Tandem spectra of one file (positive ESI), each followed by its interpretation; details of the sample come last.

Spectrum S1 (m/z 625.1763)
strong (>30%): 303.0454 319.0795 [C16H15O7+] 355.0807 [C19H15O7+] 487.1231 505.1306 [C24H25O12+ (loss of C4H8O4)] 607.1664 [C28H31O15+ (loss of H2O)] 608.1765 625.1766 [precursor]
medium (5-30%): 85.0273 [C4H5O2+] 127.0388 [C6H7O3+] 153.0189 313.0720 385.0722 [C16H17O11+] 385.0959 [C13H21O13+] 391.0825 [C15H19O12+] 392.0784 409.0897 433.0852 439.1091 [C16H23O14+ (loss of C12H10O2)] 457.1208 488.1235 493.1074 [C26H21O10+ (loss of C2H12O6)] 511.1205 [C26H23O11+ (loss of C2H10O5)] 529.1464 559.1511 589.1465 590.1498 622.0318
Ion formula C28H33O16+; adduct and structure open. A better scan would help confirm this. Confidence 0.96. Elutes at 1.9 min.

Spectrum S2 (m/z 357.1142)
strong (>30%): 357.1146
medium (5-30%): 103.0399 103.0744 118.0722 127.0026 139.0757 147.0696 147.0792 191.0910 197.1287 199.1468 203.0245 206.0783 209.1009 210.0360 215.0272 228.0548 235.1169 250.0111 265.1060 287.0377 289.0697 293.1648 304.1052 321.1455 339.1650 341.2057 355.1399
Tentative composition C14H22NaO9+. Another ion of the same compound would help confirm this. Elutes at 1.9 min.

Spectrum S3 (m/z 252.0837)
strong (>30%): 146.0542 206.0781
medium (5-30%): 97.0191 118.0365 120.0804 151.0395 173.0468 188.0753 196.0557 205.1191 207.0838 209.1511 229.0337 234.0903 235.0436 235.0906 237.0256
Tentative composition C12H14NO5+. A better scan would help confirm this. Elutes at 1.9 min.

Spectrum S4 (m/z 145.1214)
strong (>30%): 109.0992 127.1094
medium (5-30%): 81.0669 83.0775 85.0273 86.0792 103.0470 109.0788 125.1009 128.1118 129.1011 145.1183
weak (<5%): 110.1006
Ion formula C8H17O2+; adduct and structure open. A better scan would help confirm this. Elutes at 1.9 min.

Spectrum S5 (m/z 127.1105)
strong (>30%): 109.1007 [C8H13+ (loss of H2O)] 127.1117 [precursor]
weak (<5%): 84.9609 88.0279 95.0834 104.0408 109.0747
Ion C8H15O+, likely [M+H]+ of C8H14O; structure open. Confidence 0.74. Elutes at 2.0 min.

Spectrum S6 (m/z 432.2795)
strong (>30%): 415.2507 [C18H39O10+ (loss of NH3)]
medium (5-30%): 89.0600 [C4H9O2+] 133.0861 [C6H13O3+] 177.1128 416.2539 432.2792 [precursor]
weak (<5%): 82.0363 105.0235 123.1240 134.0905 135.1167 137.0818 147.0453 148.0771 151.0965 187.1231 198.1481 221.1380 241.9259 242.7855 279.9165 309.1126 327.1880 359.0515 373.1238 389.1509 412.4565 425.1587
[M+NH4]+ of C18H38O10, probably Nonaethylene glycol, OCCOCCOCCOCCOCCOCCOCCOCCOCCO. Class: Organooxygen compounds. Confidence 0.83. Elutes at 2.0 min.
Ranked candidates for C18H38O10 [M+NH4]+: Nonaethylene glycol, OCCOCCOCCOCCOCCOCCOCCOCCOCCO 0.83; none of these 0.17

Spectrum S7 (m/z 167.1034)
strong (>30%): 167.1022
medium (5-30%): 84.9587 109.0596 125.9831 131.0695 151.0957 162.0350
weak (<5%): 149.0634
Tentative composition C6H11N6+. A better scan would help confirm this. Elutes at 2.0 min.

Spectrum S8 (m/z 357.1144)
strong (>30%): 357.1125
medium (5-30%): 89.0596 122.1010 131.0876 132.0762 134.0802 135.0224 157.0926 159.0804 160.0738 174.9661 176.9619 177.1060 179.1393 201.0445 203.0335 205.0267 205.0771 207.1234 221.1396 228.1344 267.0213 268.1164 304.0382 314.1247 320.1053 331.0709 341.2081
Ion formula C14H22NaO9+; adduct and structure open. Another ion of the same compound would help confirm this. Elutes at 2.0 min.

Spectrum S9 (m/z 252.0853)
strong (>30%): 120.0792 [C8H10N+ (loss of C4H4O5)] 206.0801 [C11H12NO3+ (loss of CH2O2)]
medium (5-30%): 112.0261 146.0614 188.0639 189.0749 207.0820 252.0823 [precursor]
weak (<5%): 91.0519 103.0503 117.0902 119.0867 128.0492 147.1082 150.0603 166.0872 189.0974 233.0457 233.1526 234.0809
Ion C12H14NO5+, likely [M+H]+ of C12H13NO5; structure open. A better scan would help confirm this. Confidence 0.85. Elutes at 2.0 min.
Ranked candidates for C12H13NO5 [M+H]+: n-carboxyacetyl-d-phenylalanine, O=C(O)CC(=O)NC(Cc1ccccc1)C(=O)O 0.28; 2-[(2-methoxy-2-oxoacetyl)amino]-3-phenylpropanoic acid, COC(=O)C(=O)NC(Cc1ccccc1)C(=O)O (in silico) 0.04; none of these 0.68

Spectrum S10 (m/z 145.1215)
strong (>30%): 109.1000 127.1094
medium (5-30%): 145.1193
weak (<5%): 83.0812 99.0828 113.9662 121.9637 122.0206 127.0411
Ion formula C8H17O2+; adduct and structure open. A better scan would help confirm this. Elutes at 2.0 min.

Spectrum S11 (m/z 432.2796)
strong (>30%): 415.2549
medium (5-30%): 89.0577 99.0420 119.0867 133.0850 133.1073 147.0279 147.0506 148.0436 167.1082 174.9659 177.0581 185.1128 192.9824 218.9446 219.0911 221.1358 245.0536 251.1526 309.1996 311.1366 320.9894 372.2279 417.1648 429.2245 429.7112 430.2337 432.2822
Tentative composition C18H42NO10+. A better scan would help confirm this. Elutes at 2.0 min.

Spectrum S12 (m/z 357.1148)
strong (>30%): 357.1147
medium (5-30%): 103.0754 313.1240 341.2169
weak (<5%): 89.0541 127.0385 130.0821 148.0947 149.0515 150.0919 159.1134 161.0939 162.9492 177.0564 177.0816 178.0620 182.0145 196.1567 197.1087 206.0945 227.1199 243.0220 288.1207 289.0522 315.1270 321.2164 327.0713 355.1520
Ion formula C14H22NaO9+; adduct and structure open. Another ion of the same compound would help confirm this. Elutes at 2.0 min.

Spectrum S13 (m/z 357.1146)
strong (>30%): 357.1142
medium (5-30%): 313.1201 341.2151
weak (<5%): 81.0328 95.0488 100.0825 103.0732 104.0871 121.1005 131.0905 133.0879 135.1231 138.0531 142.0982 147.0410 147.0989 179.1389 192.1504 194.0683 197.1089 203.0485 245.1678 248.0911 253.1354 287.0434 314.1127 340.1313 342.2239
Tentative composition C14H22NaO9+. Another ion of the same compound would help confirm this. Elutes at 2.0 min.

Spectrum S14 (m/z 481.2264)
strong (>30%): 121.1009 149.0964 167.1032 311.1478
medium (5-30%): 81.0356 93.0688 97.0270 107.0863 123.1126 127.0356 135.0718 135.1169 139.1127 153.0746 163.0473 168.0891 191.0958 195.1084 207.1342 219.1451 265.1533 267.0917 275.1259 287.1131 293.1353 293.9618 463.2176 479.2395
Ion formula C21H37O12+; adduct and structure open. A better scan would help confirm this. Elutes at 2.0 min.

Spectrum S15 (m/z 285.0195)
strong (>30%): 156.0103 [C6H6NO2S+ (loss of C4H4ClN3)] 285.0211 [precursor]
medium (5-30%): 108.0446 [C6H6NO+ (loss of C4H4ClN3OS)] 130.0150 [C4H5ClN3+ (loss of C6H5NO2S)]
weak (<5%): 92.0428 111.0446 157.0132 200.1413 242.2924 264.0670
[M+H]+ of C10H9ClN4O2S; best candidate, uncertain: Sulfachloropyridazine, Nc1ccc(S(=O)(=O)Nc2ccc(Cl)nn2)cc1. Confidence 0.61. Elutes at 2.0 min.
Ranked candidates for C10H9ClN4O2S [M+H]+: Sulfachloropyridazine, Nc1ccc(S(=O)(=O)Nc2ccc(Cl)nn2)cc1 0.61; none of these 0.39

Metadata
Sample origin: Citrus sinensis
Instrument: maXis 4G
This injection: material: leaf; extract: ethanol (100%)
Dataset: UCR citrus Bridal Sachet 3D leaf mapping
